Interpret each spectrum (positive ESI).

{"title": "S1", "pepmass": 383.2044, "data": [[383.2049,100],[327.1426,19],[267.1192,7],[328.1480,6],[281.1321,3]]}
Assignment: Likely Tributyl citrate, CCCCOC(=O)CC(O)(CC(=O)OCCCC)C(=O)OCCCC (C18H32O7, [M+Na]+). Likely class: Carboxylic acids and derivatives. Estimated probability 0.86. RT 447 s.
Structure candidates for C18H32O7 [M+Na]+, most likely first: Tributyl citrate, CCCCOC(=O)CC(O)(CC(=O)OCCCC)C(=O)OCCCC: 86%; tris(2-methylpropyl) 2-hydroxypropane-1,2,3-tricarboxylate, CC(C)COC(=O)CC(O)(CC(=O)OCC(C)C)C(=O)OCC(C)C: 6%; not listed: 8%
Peaks: 383.2049: C18H32NaO7+ precursor; 327.1426: C14H24NaO7+ loss of C4H8; 267.1192: C12H20NaO5+ loss of C6H12O2

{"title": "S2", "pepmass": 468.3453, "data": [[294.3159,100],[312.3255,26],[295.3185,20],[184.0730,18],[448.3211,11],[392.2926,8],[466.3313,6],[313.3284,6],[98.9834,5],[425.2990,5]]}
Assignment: Probably LPE O-18:0, C23H50NO6P, as [M+H]+. Estimated probability 0.88. RT 464 s.
Peaks: 392.2926: C20H43NO4P+ loss of C3H8O2; 312.3255: C20H42NO+ loss of C3H9O5P; 294.3159: C20H40N+ loss of C3H11O6P; 98.9834: H4O4P+

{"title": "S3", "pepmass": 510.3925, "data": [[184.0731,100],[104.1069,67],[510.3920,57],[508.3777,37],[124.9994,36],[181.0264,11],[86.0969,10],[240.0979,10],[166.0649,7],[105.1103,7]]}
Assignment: Ion C26H57NO6P+, likely [M+H]+ of C26H56NO6P; structure open. Likely class: Glycerophospholipids. Estimated probability 0.98. RT 471 s.
Peaks: 510.3920: C26H57NO6P+ precursor; 181.0264: C5H10O5P+; 124.9994: C2H6O4P+; 104.1069: C5H14NO+; 86.0969: C5H12N+

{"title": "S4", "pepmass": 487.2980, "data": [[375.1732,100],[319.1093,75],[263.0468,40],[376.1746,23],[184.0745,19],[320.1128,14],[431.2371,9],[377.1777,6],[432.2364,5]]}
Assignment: Tentatively CC(C)(C)c1cc2c(c(C(C)(C)C)c1)OP(=O)(O)Oc1c(cc(C(C)(C)C)cc1C(C)(C)C)C2 (C29H43O4P, [M+H]+). Likely class: Organic phosphoric acids and derivatives. Estimated probability 0.58. RT 479 s.
Structure candidates for C29H43O4P [M+H]+, most likely first: CC(C)(C)c1cc2c(c(C(C)(C)C)c1)OP(=O)(O)Oc1c(cc(C(C)(C)C)cc1C(C)(C)C)C2: 58%; not listed: 42%
Peaks: 375.1732: C21H28O4P+ loss of C8H16; 319.1093: C17H20O4P+ loss of C12H24; 263.0468: C13H12O4P+

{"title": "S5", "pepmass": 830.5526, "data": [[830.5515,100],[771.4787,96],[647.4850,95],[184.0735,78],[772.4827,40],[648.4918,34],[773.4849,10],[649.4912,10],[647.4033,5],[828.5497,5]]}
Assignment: Probably PC 34:1;O3, C42H82NO11P, as [M+Na]+. Estimated probability 0.81. RT 484 s.
Peaks: 771.4787: C39H73NaO11P+ loss of C3H9N; 648.4918: C33H72NNaO7P+ loss of C9H10O4

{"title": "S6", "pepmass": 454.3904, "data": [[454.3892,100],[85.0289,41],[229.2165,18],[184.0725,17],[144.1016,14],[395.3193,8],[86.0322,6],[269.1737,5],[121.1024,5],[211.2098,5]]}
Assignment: By mass alone: 85.0289 C4H5O2+. RT 491 s.

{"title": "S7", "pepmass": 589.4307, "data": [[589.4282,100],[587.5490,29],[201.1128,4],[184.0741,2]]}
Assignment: Best ion formula, uncertain: C30H62NaO9+. Another ion of the same compound would help confirm this. RT 506 s.

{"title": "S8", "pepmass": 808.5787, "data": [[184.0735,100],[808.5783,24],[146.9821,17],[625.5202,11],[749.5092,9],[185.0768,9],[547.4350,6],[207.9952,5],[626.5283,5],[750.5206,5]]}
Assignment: A weak lead: PC 38:6, C46H80NO8P, [M+H]+. The selected precursor is its M+2 isotope peak. Estimated probability 0.61. RT 520 s.

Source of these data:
Source given for the study: food metagenome
MS platform: maXis
Preparation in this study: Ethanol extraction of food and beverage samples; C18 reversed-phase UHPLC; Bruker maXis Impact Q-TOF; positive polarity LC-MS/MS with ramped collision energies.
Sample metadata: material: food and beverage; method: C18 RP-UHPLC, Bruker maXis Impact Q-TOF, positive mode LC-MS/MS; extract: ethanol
Title: Global Foodomics dataset 3500
Tags: food
